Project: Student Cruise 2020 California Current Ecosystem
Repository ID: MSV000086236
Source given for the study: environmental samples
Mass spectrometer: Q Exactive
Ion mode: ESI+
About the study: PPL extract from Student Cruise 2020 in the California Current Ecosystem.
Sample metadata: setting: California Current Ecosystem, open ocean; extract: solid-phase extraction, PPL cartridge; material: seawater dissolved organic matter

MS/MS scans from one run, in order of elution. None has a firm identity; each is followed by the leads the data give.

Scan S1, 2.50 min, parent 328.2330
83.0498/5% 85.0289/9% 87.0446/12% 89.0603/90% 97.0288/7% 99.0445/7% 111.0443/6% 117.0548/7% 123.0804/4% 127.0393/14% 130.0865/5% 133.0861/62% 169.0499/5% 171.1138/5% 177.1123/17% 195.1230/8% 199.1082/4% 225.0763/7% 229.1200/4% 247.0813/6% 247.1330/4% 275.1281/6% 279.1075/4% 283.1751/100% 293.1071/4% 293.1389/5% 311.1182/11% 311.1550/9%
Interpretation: [M+NH4]+ of C14H30O7; best candidate, uncertain: CCOCCOCCOCCOCCOCCOCCO. Class: Organooxygen compounds. Estimated probability 0.58.
Possible structures for C14H30O7 [M+NH4]+ (probability): 0.58 CCOCCOCCOCCOCCOCCOCCO | 0.42 none of these
Peak assignments: 283.1751 C12H27O7+ (loss of C2H7N) | 195.1230 C8H19O5+ (loss of C6H15NO2) | 177.1123 C8H17O4+ (loss of C6H17NO3) | 127.0393 C6H7O3+ | 123.0804 C8H11O+ | 117.0548 C5H9O3+ | 111.0443 C6H7O2+ | 99.0445 C5H7O2+ | 97.0288 C5H5O2+ | 89.0603 C4H9O2+ | 87.0446 C4H7O2+ | 85.0289 C4H5O2+ | 83.0498 C5H7O+

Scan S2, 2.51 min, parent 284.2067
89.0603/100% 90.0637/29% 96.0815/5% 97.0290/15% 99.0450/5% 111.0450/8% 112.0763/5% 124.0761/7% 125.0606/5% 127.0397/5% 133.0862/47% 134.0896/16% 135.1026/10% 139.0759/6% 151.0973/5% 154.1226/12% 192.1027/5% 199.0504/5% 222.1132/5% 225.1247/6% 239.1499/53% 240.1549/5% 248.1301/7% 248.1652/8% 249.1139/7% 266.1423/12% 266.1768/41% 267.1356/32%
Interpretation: C12H30NO6+; most likely C12H26O6 as [M+NH4]+. No structure assigned. Class: Organooxygen compounds. A better scan would help confirm this. Estimated probability 0.86.
Possible structures for C12H26O6 [M+NH4]+ (probability): 0.49 3,6,9,12,15-Pentaoxaheptadecan-1-ol, CCOCCOCCOCCOCCOCCO | 0.51 none of these
Peak assignments: 239.1499 C10H23O6+ (loss of C2H7N) | 154.1226 C9H16NO+ (loss of C3H14O5) | 151.0973 C6H15O4+ (loss of C6H15NO2) | 139.0759 C8H11O2+ (loss of C4H19NO4) | 135.1026 C6H15O3+ (loss of C6H15NO3) | 127.0397 C6H7O3+ (loss of C6H23NO3) | 125.0606 C7H9O2+ (loss of C5H21NO4) | 111.0450 C6H7O2+ (loss of C6H23NO4) | 99.0450 C5H7O2+ (loss of C7H23NO4) | 97.0290 C5H5O2+ (loss of C7H25NO4) | 89.0603 C4H9O2+ (loss of C8H21NO4)

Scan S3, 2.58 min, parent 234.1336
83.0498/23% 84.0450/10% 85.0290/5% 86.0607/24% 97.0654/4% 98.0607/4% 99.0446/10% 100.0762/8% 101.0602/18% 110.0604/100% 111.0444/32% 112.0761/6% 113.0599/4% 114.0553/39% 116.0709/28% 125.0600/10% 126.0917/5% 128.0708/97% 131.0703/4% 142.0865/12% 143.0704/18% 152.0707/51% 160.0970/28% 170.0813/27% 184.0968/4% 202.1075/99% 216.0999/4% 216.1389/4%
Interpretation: [M+H]+ of C10H19NO5; a weak lead is N-(4-hydroxy-5,6-dimethoxy-2-methyloxan-3-yl)acetamide, COC1OC(C)C(NC(C)=O)C(O)C1OC or something close to it. Class: Organooxygen compounds. Estimated probability 0.51.
Peak assignments: 202.1075 C9H16NO4+ (loss of CH4O) | 170.0813 C8H12NO3+ (loss of C2H8O2) | 160.0970 C7H14NO3+ (loss of C3H6O2) | 152.0707 C8H10NO2+ (loss of C2H10O3) | 143.0704 C7H11O3+ (loss of C3H9NO2) | 142.0865 C7H12NO2+ (loss of C3H8O3) | 131.0703 C6H11O3+ (loss of C4H9NO2) | 128.0708 C6H10NO2+ (loss of C4H10O3) | 126.0917 C7H12NO+ (loss of C3H8O4) | 125.0600 C7H9O2+ (loss of C3H11NO3) | 116.0709 C5H10NO2+ (loss of C5H10O3) | 114.0553 C5H8NO2+ (loss of C5H12O3) | 113.0599 C6H9O2+ (loss of C4H11NO3) | 112.0761 C6H10NO+ (loss of C4H10O4) | 111.0444 C6H7O2+ (loss of C4H13NO3) | 110.0604 C6H8NO+ (loss of C4H12O4) | 101.0602 C5H9O2+ (loss of C5H11NO3) | 100.0762 C5H10NO+ (loss of C5H10O4) | 99.0446 C5H7O2+ (loss of C5H13NO3) | 98.0607 C5H8NO+ (loss of C5H12O4) | 97.0654 C6H9O+ (loss of C4H11NO4) | 86.0607 C4H8NO+ (loss of C6H12O4) | 85.0290 C4H5O2+ (loss of C6H15NO3) | 84.0450 C4H6NO+ (loss of C6H14O4) | 83.0498 C5H7O+ (loss of C5H13NO4)

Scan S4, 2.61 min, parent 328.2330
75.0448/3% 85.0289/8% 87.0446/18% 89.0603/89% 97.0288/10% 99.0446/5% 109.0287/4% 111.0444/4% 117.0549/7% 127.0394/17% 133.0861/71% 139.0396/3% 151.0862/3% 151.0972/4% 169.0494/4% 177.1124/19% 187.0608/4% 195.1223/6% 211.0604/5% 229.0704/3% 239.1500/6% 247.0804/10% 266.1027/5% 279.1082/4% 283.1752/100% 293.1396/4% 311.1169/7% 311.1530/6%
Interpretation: [M+NH4]+ of C14H30O7; best candidate, uncertain: CCOCCOCCOCCOCCOCCOCCO. Class: Organooxygen compounds. Estimated probability 0.59.
Possible structures for C14H30O7 [M+NH4]+ (probability): 0.59 CCOCCOCCOCCOCCOCCOCCO | 0.41 none of these
Peak assignments: 283.1752 C12H27O7+ (loss of C2H7N) | 239.1500 C10H23O6+ (loss of C4H11NO) | 195.1223 C8H19O5+ (loss of C6H15NO2) | 177.1124 C8H17O4+ (loss of C6H17NO3) | 127.0394 C6H7O3+ | 117.0549 C5H9O3+ | 111.0444 C6H7O2+ | 99.0446 C5H7O2+ | 97.0288 C5H5O2+ | 89.0603 C4H9O2+ | 87.0446 C4H7O2+ | 85.0289 C4H5O2+

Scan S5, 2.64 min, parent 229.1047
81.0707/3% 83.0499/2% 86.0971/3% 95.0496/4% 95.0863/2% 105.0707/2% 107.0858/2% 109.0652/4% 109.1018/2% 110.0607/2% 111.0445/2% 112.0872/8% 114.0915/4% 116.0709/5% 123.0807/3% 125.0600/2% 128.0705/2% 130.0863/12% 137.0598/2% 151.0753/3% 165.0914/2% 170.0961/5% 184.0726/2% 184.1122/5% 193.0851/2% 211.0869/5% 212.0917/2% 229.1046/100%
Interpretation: Neutral losses: 2 H2O to 193.0851. By mass alone: 112.0872 C5H10N3+, 110.0607 C6H8NO+, 86.0971 C5H12N+.

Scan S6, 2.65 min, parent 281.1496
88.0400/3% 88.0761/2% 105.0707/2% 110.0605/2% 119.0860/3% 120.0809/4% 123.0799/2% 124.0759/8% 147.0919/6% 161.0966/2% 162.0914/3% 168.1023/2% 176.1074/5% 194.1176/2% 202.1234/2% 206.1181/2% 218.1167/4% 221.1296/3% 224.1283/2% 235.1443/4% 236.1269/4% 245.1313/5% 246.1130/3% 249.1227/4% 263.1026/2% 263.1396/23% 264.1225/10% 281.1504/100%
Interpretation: Ion formula probably C14H21N2O4+. Estimated probability 0.82.
Peak assignments: 281.1504 C14H21N2O4+ precursor | 263.1396 C14H19N2O3+ (loss of H2O) | 246.1130 C14H16NO3+ (loss of H2O + NH3) | 235.1443 C13H19N2O2+ (loss of CH2O2) | 224.1283 C12H18NO3+ (loss of C2H3NO) | 221.1296 C12H17N2O2+ (loss of C2H4O2) | 206.1181 C12H16NO2+ (loss of C2H5NO2) | 202.1234 C13H16NO+ (loss of CH5NO3) | 194.1176 C11H16NO2+ (loss of C3H5NO2) | 176.1074 C11H14NO+ (loss of C3H7NO3) | 168.1023 C9H14NO2+ (loss of C5H7NO2) | 162.0914 C10H12NO+ (loss of C4H9NO3) | 161.0966 C11H13O+ (loss of C3H8N2O3) | 147.0919 C9H11N2+ (loss of C5H10O4) | 124.0759 C7H10NO+ (loss of C7H11NO3) | 123.0799 C8H11O+ (loss of C6H10N2O3) | 120.0809 C8H10N+ (loss of C6H11NO4) | 119.0860 C9H11+ (loss of C5H10N2O4) | 110.0605 C6H8NO+ (loss of C8H13NO3) | 105.0707 C8H9+ (loss of C6H12N2O4) | 88.0761 C4H10NO+ (loss of C10H11NO3) | 88.0400 C3H6NO2+ (loss of C11H15NO2)

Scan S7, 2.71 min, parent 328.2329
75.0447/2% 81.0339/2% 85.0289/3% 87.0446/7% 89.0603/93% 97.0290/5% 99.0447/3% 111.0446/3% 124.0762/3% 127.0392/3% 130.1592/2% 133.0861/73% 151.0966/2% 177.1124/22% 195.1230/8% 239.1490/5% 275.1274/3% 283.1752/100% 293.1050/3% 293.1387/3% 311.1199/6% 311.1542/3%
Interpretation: [M+NH4]+ of C14H30O7; best candidate, uncertain: CCOCCOCCOCCOCCOCCOCCO. Class: Organooxygen compounds. Estimated probability 0.61.
Possible structures for C14H30O7 [M+NH4]+ (probability): 0.61 CCOCCOCCOCCOCCOCCOCCO | 0.39 none of these
Peak assignments: 283.1752 C12H27O7+ (loss of C2H7N) | 239.1490 C10H23O6+ (loss of C4H11NO) | 195.1230 C8H19O5+ (loss of C6H15NO2) | 177.1124 C8H17O4+ (loss of C6H17NO3) | 97.0290 C5H5O2+ | 89.0603 C4H9O2+ | 87.0446 C4H7O2+

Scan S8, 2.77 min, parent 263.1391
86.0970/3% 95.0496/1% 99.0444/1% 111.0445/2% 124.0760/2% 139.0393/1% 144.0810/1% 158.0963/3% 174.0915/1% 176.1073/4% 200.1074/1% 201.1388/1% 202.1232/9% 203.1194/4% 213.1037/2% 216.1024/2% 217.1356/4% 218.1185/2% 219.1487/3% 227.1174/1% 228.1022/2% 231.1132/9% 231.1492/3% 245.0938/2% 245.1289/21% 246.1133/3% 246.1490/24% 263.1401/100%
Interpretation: Ion formula C14H19N2O3+; adduct and structure open. Estimated probability 0.99.
Peak assignments: 263.1401 C14H19N2O3+ precursor | 246.1133 C14H16NO3+ (loss of NH3) | 245.1289 C14H17N2O2+ (loss of H2O) | 231.1132 C13H15N2O2+ (loss of CH4O) | 228.1022 C14H14NO2+ (loss of H2O + NH3) | 218.1185 C13H16NO2+ (loss of CH3NO) | 216.1024 C13H14NO2+ (loss of CH5NO) | 213.1037 C13H13N2O+ (loss of CH6O2) | 203.1194 C12H15N2O+ (loss of C2H4O2) | 202.1232 C13H16NO+ (loss of CH3NO2) | 201.1388 C13H17N2+ (loss of CH2O3) | 200.1074 C13H14NO+ (loss of CH5NO2) | 176.1073 C11H14NO+ (loss of C3H5NO2) | 174.0915 C11H12NO+ (loss of C3H7NO2) | 158.0963 C11H12N+ (loss of C3H7NO3) | 144.0810 C10H10N+ (loss of C4H9NO3) | 139.0393 C7H7O3+ (loss of C7H12N2) | 124.0760 C7H10NO+ (loss of C7H9NO2) | 111.0445 C6H7O2+ (loss of C8H12N2O) | 99.0444 C5H7O2+ (loss of C9H12N2O) | 95.0496 C6H7O+ (loss of C8H12N2O2) | 86.0970 C5H12N+ (loss of C9H7NO3)

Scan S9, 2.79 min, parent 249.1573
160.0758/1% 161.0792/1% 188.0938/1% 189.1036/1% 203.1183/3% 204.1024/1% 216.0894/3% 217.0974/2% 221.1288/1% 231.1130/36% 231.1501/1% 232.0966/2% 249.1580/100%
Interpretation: Ion formula C12H22N2NaO2+; adduct and structure open. Another ion of the same compound would help confirm this.

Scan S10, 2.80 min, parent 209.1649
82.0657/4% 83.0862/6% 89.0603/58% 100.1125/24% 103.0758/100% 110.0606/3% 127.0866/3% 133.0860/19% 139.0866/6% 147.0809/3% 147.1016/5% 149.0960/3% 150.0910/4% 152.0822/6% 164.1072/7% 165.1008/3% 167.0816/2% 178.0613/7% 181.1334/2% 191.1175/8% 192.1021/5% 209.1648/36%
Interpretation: Ion formula C12H21N2O+; adduct and structure open. A better scan would help confirm this. Some main peaks are unassigned, so the spectrum may be mixed.

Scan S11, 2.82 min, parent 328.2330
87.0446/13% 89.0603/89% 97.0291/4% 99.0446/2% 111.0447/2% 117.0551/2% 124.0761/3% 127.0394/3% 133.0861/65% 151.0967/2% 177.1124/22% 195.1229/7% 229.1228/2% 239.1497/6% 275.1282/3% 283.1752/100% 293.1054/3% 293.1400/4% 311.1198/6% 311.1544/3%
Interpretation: [M+NH4]+ of C14H30O7; best candidate, uncertain: CCOCCOCCOCCOCCOCCOCCO. Class: Organooxygen compounds. Estimated probability 0.61.
Possible structures for C14H30O7 [M+NH4]+ (probability): 0.61 CCOCCOCCOCCOCCOCCOCCO | 0.39 none of these
Peak assignments: 283.1752 C12H27O7+ (loss of C2H7N) | 239.1497 C10H23O6+ (loss of C4H11NO) | 195.1229 C8H19O5+ (loss of C6H15NO2) | 177.1124 C8H17O4+ (loss of C6H17NO3) | 97.0291 C5H5O2+ | 89.0603 C4H9O2+ | 87.0446 C4H7O2+

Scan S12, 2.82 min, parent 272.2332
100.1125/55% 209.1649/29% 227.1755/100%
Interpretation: Neutral losses: C2H7N to 227.1755. Candidate ion formulas, none certain: C14H30N3O2+ 0.80. Top candidate: [M+H]+ of C14H29N3O2. Under C14H30N3O2+: fragment formulas: 227.1755 C12H23N2O2+, 209.1649 C12H21N2O+, 100.1125 C6H14N+.

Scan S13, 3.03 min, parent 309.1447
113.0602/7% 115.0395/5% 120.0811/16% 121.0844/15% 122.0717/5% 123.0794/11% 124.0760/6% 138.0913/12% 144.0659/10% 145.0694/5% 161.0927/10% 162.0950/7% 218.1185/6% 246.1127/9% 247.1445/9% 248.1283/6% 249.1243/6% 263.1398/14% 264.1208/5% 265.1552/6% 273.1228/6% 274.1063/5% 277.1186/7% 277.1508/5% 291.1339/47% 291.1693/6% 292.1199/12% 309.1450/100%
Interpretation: C15H21N2O5+; most likely C15H20N2O5 as [M+H]+. No structure assigned. Estimated probability 0.78.
Peak assignments: 309.1450 C15H21N2O5+ precursor | 291.1339 C15H19N2O4+ (loss of H2O) | 277.1186 C14H17N2O4+ (loss of CH4O) | 265.1552 C14H21N2O3+ (loss of CO2) | 263.1398 C14H19N2O3+ (loss of CH2O2) | 249.1243 C13H17N2O3+ (loss of C2H4O2) | 248.1283 C14H18NO3+ (loss of CH3NO2) | 247.1445 C14H19N2O2+ (loss of CH2O3) | 246.1127 C14H16NO3+ (loss of CH5NO2) | 218.1185 C13H16NO2+ (loss of C2H5NO3) | 161.0927 C6H13N2O3+ (loss of C9H8O2) | 144.0659 C6H10NO3+ (loss of C9H11NO2) | 138.0913 C8H12NO+ (loss of C7H9NO4) | 124.0760 C7H10NO+ (loss of C8H11NO4) | 120.0811 C8H10N+ (loss of C7H11NO5) | 115.0395 C5H7O3+ (loss of C10H14N2O2) | 113.0602 C6H9O2+ (loss of C9H12N2O3)

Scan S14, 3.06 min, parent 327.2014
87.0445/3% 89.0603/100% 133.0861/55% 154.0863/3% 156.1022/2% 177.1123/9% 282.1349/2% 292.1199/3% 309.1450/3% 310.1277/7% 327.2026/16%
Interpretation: [M+H]+ of C14H30O8; a weak lead is heptaethylene glycol, OCCOCCOCCOCCOCCOCCOCCO or something close to it. Estimated probability 0.68.
Possible structures for C14H30O8 [M+H]+ (probability): 0.14 heptaethylene glycol, OCCOCCOCCOCCOCCOCCOCCO | 0.86 none of these
Peak assignments: 327.2026 C14H31O8+ precursor | 177.1123 C8H17O4+ (loss of C6H14O4) | 89.0603 C4H9O2+

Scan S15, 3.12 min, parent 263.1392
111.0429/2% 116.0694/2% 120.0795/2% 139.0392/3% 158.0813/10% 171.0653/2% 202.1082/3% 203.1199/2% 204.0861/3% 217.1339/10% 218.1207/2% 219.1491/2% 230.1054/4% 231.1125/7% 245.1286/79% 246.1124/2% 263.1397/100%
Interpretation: C14H19N2O3+; most likely C14H18N2O3 as [M+H]+. No structure assigned. Estimated probability 0.71.
Peak assignments: 263.1397 C14H19N2O3+ precursor | 245.1286 C14H17N2O2+ (loss of H2O) | 231.1125 C13H15N2O2+ (loss of CH4O) | 217.1339 C13H17N2O+ (loss of CH2O2) | 158.0813 C7H12NO3+ (loss of C7H7N)

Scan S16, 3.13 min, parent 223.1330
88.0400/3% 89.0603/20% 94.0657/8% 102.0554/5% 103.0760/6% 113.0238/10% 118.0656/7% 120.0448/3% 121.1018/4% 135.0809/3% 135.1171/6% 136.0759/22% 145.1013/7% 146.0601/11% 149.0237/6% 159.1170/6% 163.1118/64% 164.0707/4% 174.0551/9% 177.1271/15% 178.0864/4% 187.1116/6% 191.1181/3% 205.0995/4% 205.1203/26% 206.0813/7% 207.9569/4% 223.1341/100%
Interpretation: Ion formula C13H19O3+; adduct and structure open. A better scan would help confirm this. Estimated probability 0.98.
Possible structures for C13H18O3 [M+H]+ (probability): 0.12 CC12CCCC1=C(CCC(=O)O)C(=O)CC2 | 0.07 CC(=O)C1C=C2C(C)(C)CC3OC3C2(C)O1 | 0.81 none of these
Peak assignments: 223.1341 C13H19O3+ precursor | 187.1116 C13H15O+ (loss of 2 H2O) | 177.1271 C12H17O+ (loss of CH2O2) | 163.1118 C11H15O+ (loss of C2H4O2) | 159.1170 C12H15+ (loss of CH2O2 + H2O) | 145.1013 C11H13+ (loss of C2H6O3) | 135.1171 C10H15+ (loss of C3H4O3) | 135.0809 C9H11O+ (loss of C4H8O2) | 121.1018 C9H13+ (loss of C4H6O3) | 113.0238 C5H5O3+ (loss of C8H14) | 103.0760 C5H11O2+ (loss of C8H8O)

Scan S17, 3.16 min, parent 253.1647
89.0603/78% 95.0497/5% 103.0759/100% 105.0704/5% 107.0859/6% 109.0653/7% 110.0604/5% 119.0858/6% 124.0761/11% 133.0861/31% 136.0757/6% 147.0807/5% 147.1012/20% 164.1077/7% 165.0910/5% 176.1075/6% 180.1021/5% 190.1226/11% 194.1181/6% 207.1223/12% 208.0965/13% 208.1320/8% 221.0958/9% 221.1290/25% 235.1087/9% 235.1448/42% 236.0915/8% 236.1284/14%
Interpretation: Neutral losses: C2H6O to 207.1223. By mass alone: 164.1077 C10H14NO+, 136.0757 C8H10NO+, 124.0761 C7H10NO+, 110.0604 C6H8NO+, 103.0759 C5H11O2+, 89.0603 C4H9O2+.

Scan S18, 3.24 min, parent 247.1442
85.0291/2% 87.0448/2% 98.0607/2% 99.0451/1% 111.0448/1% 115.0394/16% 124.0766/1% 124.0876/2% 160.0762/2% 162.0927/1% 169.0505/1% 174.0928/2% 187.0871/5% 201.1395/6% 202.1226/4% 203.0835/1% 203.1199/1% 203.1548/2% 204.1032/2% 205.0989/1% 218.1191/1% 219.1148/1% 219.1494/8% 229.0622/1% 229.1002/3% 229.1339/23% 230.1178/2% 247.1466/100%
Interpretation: Neutral losses: H2O to 229.1339, CO to 219.1494, CH3NO to 202.1226, CH2O2 to 201.1395. By mass alone: 124.0876 C6H10N3+, 111.0448 C6H7O2+, 98.0607 C5H8NO+, 87.0448 C4H7O2+, 85.0291 C4H5O2+.

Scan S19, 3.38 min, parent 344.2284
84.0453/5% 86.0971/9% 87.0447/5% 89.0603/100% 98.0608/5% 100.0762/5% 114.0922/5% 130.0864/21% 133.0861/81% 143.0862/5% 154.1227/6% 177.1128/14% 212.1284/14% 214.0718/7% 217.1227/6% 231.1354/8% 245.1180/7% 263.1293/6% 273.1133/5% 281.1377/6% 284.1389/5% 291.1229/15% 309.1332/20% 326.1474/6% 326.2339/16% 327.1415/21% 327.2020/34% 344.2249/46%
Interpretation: Ion formula probably C14H34NO8+. Estimated probability 0.86.
Peak assignments: 344.2249 C14H34NO8+ precursor | 327.2020 C14H31O8+ (loss of NH3) | 212.1284 C11H18NO3+ (loss of C3H16O5) | 177.1128 C8H17O4+ (loss of C6H17NO4) | 154.1227 C9H16NO+ (loss of C5H18O7) | 143.0862 C11H11+ | 89.0603 C4H9O2+ | 87.0447 C4H7O2+
